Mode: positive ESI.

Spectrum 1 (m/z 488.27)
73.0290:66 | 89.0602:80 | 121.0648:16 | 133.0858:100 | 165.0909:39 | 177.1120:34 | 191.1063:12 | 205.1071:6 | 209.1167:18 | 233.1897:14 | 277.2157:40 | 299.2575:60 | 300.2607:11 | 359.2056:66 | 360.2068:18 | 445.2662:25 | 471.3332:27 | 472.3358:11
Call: Low-mass fragments fit 89.0602 C4H9O2+, 73.0290 C3H5O2+. No formula scored well. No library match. Retention time: 17.1 min.

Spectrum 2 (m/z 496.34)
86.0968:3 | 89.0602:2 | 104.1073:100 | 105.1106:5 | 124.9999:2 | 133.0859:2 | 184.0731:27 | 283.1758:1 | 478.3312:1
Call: Low-mass fragments fit 104.1073 C5H14NO+. No formula scored well. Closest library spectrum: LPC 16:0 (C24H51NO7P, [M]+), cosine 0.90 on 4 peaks; too weak to name it. Retention time: 17.2 min.

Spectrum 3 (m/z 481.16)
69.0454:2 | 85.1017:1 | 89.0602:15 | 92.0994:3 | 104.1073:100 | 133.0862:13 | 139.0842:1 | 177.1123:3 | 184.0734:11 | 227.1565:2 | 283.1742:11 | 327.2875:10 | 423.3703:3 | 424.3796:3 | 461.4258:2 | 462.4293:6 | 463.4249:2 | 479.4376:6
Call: Low-mass fragments fit 133.0862 C6H13O3+, 104.1073 C5H14NO+, 89.0602 C4H9O2+. No formula scored well. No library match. Retention time: 17.2 min.

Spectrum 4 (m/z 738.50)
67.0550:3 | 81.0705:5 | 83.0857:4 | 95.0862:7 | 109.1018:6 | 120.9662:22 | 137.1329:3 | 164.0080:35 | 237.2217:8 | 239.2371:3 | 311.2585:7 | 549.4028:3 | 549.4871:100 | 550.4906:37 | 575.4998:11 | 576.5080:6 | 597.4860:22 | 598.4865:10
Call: Low-mass fragments fit 109.1018 C8H13+, 95.0862 C7H11+, 81.0705 C6H9+. No formula scored well. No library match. Retention time: 17.3 min.

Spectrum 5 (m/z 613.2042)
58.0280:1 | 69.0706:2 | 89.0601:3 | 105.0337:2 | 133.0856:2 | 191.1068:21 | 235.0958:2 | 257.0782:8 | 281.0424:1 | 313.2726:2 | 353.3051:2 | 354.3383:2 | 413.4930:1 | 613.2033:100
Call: Low-mass fragments fit 89.0601 C4H9O2+, 69.0706 C5H9+. No formula scored well. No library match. Retention time: 17.3 min.

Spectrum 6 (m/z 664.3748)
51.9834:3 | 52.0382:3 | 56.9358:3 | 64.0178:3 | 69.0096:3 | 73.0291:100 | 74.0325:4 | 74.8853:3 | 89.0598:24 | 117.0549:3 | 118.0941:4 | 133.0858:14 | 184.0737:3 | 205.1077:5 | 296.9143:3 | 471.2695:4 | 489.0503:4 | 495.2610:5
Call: Low-mass fragments fit 89.0598 C4H9O2+, 73.0291 C3H5O2+. No formula scored well. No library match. Retention time: 17.3 min.

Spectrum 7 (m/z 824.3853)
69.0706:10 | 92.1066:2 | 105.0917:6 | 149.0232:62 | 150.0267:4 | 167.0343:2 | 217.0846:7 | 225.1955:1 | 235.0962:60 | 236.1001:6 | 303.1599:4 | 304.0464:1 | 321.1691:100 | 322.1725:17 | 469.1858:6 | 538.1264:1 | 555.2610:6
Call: Low-mass fragments fit 105.0917 C5H13O2+, 69.0706 C5H9+. No formula scored well. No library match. Retention time: 17.3 min.

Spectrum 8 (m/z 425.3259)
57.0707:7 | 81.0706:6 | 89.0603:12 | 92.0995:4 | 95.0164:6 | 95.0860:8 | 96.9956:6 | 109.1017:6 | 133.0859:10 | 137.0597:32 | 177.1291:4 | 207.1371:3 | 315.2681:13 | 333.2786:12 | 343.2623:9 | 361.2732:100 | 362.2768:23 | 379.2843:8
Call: Low-mass fragments fit 109.1017 C8H13+, 95.0860 C7H11+, 89.0603 C4H9O2+, 81.0706 C6H9+, 57.0707 C4H9+. No formula scored well. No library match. Retention time: 17.4 min.

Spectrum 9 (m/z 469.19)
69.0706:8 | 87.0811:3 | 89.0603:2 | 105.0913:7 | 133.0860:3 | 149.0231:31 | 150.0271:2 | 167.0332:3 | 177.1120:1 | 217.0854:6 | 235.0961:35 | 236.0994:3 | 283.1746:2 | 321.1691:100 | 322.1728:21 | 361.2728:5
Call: Low-mass fragments fit 105.0913 C5H13O2+, 69.0706 C5H9+. No formula scored well. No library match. Retention time: 17.4 min.

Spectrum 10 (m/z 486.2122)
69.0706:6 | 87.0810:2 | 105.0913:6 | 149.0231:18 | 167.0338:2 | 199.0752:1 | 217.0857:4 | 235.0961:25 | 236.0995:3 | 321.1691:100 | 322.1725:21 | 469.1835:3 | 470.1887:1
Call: Low-mass fragments fit 105.0913 C5H13O2+, 69.0706 C5H9+. No formula scored well. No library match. Retention time: 17.4 min.

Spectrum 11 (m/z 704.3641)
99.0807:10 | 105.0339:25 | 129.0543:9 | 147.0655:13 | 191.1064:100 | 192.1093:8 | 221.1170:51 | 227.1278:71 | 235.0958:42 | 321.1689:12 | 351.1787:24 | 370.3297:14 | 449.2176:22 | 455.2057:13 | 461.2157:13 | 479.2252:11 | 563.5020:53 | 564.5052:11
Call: Low-mass fragments fit 99.0807 C6H11O+. No formula scored well. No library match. Retention time: 17.4 min.

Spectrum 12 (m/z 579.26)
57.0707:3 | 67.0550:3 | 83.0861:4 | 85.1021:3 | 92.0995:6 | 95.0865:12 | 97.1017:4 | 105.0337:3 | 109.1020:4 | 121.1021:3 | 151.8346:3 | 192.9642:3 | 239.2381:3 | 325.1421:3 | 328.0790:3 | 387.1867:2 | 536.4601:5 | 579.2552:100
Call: Low-mass fragments fit 121.1021 C9H13+, 109.1020 C8H13+, 97.1017 C7H13+, 95.0865 C7H11+, 85.1021 C6H13+, 83.0861 C6H11+, 67.0550 C5H7+, 57.0707 C4H9+. No formula scored well. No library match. Retention time: 17.4 min.

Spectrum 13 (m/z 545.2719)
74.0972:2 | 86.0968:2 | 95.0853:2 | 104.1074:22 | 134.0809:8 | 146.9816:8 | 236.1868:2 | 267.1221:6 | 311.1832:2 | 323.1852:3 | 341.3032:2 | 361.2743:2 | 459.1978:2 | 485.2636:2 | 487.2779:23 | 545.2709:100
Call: Low-mass fragments fit 134.0809 C5H12NO3+, 104.1074 C5H14NO+, 95.0853 C7H11+, 86.0968 C5H12N+, 74.0972 C4H12N+. No formula scored well. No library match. Retention time: 17.4 min.

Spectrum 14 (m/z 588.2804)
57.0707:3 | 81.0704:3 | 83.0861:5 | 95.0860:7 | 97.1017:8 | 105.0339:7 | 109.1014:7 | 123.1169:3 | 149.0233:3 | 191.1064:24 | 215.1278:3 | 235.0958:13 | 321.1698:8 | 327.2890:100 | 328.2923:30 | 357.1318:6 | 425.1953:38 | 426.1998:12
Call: Low-mass fragments fit 109.1014 C8H13+, 97.1017 C7H13+, 95.0860 C7H11+, 83.0861 C6H11+. No formula scored well. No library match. Retention time: 17.4 min.

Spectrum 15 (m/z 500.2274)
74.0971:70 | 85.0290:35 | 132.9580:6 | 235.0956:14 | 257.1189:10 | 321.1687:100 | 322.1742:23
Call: Low-mass fragments fit 85.0290 C4H5O2+, 74.0971 C4H12N+. No formula scored well. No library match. Retention time: 17.4 min.

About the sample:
Source: Theonella swinhoei
Acquired on: Q Exactive
Preparation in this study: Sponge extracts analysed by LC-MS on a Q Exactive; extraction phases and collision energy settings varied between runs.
Title: Theonella swinhoei (white chemotype)
